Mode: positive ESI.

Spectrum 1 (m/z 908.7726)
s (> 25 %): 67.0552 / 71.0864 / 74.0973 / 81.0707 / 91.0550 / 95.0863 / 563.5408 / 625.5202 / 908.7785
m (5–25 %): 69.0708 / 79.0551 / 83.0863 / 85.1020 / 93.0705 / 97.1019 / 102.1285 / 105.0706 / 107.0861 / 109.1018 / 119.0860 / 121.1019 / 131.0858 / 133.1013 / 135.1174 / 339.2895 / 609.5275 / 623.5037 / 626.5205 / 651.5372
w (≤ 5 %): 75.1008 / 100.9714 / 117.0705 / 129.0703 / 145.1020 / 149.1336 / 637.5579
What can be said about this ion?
Tentative composition C57H104NaO6+. The spectrum may be mixed. Eluted at 659 s. Collision energy 40.

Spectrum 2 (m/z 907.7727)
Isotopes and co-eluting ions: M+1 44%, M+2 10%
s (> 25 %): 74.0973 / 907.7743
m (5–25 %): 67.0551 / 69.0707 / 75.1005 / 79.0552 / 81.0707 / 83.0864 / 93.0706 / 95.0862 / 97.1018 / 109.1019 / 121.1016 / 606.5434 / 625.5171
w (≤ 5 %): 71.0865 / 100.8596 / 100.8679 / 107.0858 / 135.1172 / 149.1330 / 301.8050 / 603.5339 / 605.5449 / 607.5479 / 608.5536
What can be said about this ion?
Ion formula C57H104NaO6+; adduct and structure open. Eluted at 660 s. Collision energy 40.

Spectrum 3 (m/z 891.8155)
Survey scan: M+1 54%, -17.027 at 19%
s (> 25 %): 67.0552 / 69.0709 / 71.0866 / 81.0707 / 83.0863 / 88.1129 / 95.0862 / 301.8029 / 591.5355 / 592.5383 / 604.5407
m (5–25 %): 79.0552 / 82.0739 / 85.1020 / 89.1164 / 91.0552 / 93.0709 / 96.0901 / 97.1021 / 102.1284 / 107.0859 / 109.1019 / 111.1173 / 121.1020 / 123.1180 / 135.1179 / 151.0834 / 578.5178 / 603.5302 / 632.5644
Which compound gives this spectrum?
Small ions: 135.1179 C10H15+, 123.1180 C9H15+, 121.1020 C9H13+, 111.1173 C8H15+, 109.1019 C8H13+, 107.0859 C8H11+, 102.1284 C6H16N+, 97.1021 C7H13+, 95.0862 C7H11+, 93.0709 C7H9+, 91.0552 C7H7+, 88.1129 C5H14N+, 85.1020 C6H13+, 83.0863 C6H11+, 81.0707 C6H9+, 79.0552 C6H7+, 67.0552 C5H7+. Eluted at 660 s. Collision energy 40.

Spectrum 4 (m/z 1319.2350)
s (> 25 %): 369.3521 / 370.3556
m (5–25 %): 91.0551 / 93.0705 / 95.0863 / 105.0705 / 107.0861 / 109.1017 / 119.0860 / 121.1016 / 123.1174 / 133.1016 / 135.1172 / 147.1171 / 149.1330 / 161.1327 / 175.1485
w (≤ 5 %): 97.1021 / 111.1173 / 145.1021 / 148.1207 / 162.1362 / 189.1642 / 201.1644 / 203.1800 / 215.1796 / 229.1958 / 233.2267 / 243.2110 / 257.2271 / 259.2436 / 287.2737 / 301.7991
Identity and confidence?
Small ions: 149.1330 C11H17+, 135.1172 C10H15+, 133.1016 C10H13+, 123.1174 C9H15+, 121.1016 C9H13+, 119.0860 C9H11+, 109.1017 C8H13+, 107.0861 C8H11+, 105.0705 C8H9+, 95.0863 C7H11+, 93.0705 C7H9+, 91.0551 C7H7+. Eluted at 660 s. Collision energy 40.

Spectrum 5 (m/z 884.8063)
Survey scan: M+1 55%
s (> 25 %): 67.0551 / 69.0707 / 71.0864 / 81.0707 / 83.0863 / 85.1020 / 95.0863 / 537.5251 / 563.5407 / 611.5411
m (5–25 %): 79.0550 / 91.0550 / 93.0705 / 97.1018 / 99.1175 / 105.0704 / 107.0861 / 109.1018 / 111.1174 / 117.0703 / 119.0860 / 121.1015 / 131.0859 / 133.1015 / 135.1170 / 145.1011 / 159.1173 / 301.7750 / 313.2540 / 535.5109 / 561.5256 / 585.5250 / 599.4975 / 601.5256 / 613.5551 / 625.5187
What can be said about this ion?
Tentative composition C57H106NO5+. Eluted at 661 s. Collision energy 40.
Fragment ions: 535.5109: C35H67O3+; 313.2540: C22H33O+; 159.1173: C12H15+; 145.1011: C11H13+; 135.1170: C10H15+; 133.1015: C10H13+; 131.0859: C10H11+; 121.1015: C9H13+; 119.0860: C9H11+; 117.0703: C9H9+; 111.1174: C8H15+; 109.1018: C8H13+; 107.0861: C8H11+; 105.0704: C8H9+; 99.1175: C7H15+; 97.1018: C7H13+; 95.0863: C7H11+; 93.0705: C7H9+; 91.0550: C7H7+; 85.1020: C6H13+; 83.0863: C6H11+; 81.0707: C6H9+; 79.0550: C6H7+; 71.0864: C5H11+; 69.0707: C5H9+; 67.0551: C5H7+

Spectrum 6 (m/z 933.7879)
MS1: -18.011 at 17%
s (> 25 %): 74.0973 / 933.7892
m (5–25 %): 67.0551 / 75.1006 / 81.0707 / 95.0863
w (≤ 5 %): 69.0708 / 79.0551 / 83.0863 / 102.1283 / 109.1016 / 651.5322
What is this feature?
Tentative composition C59H106NaO6+. Some main peaks are unassigned, so the spectrum may be mixed. Eluted at 662 s. Collision energy 40.

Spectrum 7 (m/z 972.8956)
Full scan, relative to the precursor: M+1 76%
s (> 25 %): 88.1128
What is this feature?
Tentative composition C62H118NO6+. Eluted at 662 s. Collision energy 40.

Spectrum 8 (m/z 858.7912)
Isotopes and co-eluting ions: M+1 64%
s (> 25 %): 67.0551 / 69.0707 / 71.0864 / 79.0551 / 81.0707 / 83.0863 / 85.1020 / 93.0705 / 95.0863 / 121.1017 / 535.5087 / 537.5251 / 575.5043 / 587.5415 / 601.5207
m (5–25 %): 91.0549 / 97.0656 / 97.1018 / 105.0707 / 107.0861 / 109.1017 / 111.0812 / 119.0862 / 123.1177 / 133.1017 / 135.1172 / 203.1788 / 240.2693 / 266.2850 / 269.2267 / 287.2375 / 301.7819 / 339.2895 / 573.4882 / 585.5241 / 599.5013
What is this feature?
Ion formula C55H104NO5+; adduct and structure open. Likely class: Glycerolipids. Eluted at 663 s. Collision energy 40.
Fragment ions: 266.2850: C18H36N+; 240.2693: C16H34N+; 135.1172: C10H15+; 133.1017: C10H13+; 123.1177: C9H15+; 121.1017: C9H13+; 119.0862: C9H11+; 111.0812: C7H11O+; 109.1017: C8H13+; 107.0861: C8H11+; 105.0707: C8H9+; 97.1018: C7H13+; 97.0656: C6H9O+; 95.0863: C7H11+; 93.0705: C7H9+; 91.0549: C7H7+; 85.1020: C6H13+; 83.0863: C6H11+; 81.0707: C6H9+; 79.0551: C6H7+; 71.0864: C5H11+; 69.0707: C5H9+; 67.0551: C5H7+

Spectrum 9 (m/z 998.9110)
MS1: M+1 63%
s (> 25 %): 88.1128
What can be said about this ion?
Tentative composition C64H120NO6+. Eluted at 663 s. Collision energy 40.

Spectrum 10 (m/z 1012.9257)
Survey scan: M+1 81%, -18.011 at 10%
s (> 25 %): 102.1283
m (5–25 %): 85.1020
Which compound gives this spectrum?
Tentative composition C65H122NO6+. Likely class: Glycerolipids. Eluted at 664 s. Collision energy 40.
Fragment ions: 85.1020: C6H13+

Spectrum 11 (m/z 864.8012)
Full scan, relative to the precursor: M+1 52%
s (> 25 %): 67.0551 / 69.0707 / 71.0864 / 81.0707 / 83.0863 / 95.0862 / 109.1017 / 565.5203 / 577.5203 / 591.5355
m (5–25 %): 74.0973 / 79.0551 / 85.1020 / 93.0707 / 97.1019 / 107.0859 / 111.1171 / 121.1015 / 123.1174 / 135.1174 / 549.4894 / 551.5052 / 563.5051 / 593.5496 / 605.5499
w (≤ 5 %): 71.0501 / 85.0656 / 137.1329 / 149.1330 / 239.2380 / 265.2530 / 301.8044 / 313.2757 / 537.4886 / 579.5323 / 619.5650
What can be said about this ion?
Ion formula C54H106NO6+; adduct and structure open. Eluted at 665 s. Collision energy 40.
Fragment ions: 563.5051: C36H67O4+; 551.5052: C35H67O4+; 135.1174: C10H15+; 123.1174: C9H15+; 121.1015: C9H13+; 111.1171: C8H15+; 109.1017: C8H13+; 107.0859: C8H11+; 97.1019: C7H13+; 95.0862: C7H11+; 93.0707: C7H9+; 85.1020: C6H13+; 83.0863: C6H11+; 81.0707: C6H9+; 79.0551: C6H7+; 71.0864: C5H11+; 69.0707: C5H9+; 67.0551: C5H7+

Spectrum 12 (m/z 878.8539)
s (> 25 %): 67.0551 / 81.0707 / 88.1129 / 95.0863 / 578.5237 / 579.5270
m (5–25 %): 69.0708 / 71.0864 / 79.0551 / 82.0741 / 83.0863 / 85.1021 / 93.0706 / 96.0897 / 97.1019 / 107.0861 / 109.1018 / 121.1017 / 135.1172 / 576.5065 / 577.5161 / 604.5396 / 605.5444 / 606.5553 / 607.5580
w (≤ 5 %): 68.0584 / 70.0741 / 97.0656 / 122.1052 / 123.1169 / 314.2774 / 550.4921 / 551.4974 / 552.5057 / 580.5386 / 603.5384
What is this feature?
Tentative composition C56H112NO5+. The call may need more than this one scan. The spectrum may be mixed. Eluted at 665 s. Collision energy 40.
Fragment ions: 135.1172: C10H15+; 121.1017: C9H13+; 109.1018: C8H13+; 107.0861: C8H11+; 97.1019: C7H13+; 95.0863: C7H11+; 93.0706: C7H9+; 85.1021: C6H13+; 83.0863: C6H11+; 81.0707: C6H9+; 79.0551: C6H7+; 71.0864: C5H11+; 69.0708: C5H9+; 67.0551: C5H7+

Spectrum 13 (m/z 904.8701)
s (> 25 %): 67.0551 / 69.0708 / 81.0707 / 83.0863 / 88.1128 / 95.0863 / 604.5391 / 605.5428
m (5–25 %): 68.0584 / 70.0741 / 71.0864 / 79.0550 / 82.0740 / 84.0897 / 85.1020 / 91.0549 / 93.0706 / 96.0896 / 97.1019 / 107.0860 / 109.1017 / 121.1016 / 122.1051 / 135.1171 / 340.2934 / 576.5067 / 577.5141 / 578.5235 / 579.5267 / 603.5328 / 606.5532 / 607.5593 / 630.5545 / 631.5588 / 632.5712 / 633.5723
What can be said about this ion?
Small ions: 121.1016 C9H13+, 109.1017 C8H13+, 107.0860 C8H11+, 97.1019 C7H13+, 95.0863 C7H11+, 93.0706 C7H9+, 91.0549 C7H7+, 88.1128 C5H14N+, 85.1020 C6H13+, 83.0863 C6H11+, 81.0707 C6H9+, 79.0550 C6H7+, 71.0864 C5H11+, 69.0708 C5H9+, 67.0551 C5H7+. The spectrum may be mixed. Eluted at 665 s. Collision energy 40.

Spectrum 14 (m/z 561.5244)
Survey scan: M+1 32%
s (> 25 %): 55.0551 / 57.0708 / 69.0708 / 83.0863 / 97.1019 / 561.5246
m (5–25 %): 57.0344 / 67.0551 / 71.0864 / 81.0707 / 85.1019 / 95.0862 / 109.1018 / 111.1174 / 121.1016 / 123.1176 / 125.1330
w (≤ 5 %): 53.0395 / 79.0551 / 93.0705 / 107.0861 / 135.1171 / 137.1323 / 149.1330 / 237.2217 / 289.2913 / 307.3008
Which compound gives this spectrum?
Small ions: 125.1330 C9H17+, 123.1176 C9H15+, 121.1016 C9H13+, 111.1174 C8H15+, 109.1018 C8H13+, 97.1019 C7H13+, 95.0862 C7H11+, 85.1019 C6H13+, 83.0863 C6H11+, 81.0707 C6H9+, 71.0864 C5H11+, 69.0708 C5H9+, 67.0551 C5H7+. Eluted at 665 s. Collision energy 40.

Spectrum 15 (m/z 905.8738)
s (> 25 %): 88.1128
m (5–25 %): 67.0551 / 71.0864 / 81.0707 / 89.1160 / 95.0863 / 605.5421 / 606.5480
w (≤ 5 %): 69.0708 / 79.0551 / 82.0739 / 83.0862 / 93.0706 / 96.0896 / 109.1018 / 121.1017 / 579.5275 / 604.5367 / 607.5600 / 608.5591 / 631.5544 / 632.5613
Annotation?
Small ions: 95.0863 C7H11+, 88.1128 C5H14N+, 81.0707 C6H9+, 71.0864 C5H11+, 67.0551 C5H7+. The spectrum may be mixed. Eluted at 667 s. Collision energy 40.

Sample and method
Organism or sample type: Homo sapiens; Rickettsia parkeri
Mass spectrometer: Thermo Q Exactive HF hybrid Orbitrap
Sample: treatment: Rickettsia parkeri infection; strain: A549; time: 4 days; material: A549 cells
Study: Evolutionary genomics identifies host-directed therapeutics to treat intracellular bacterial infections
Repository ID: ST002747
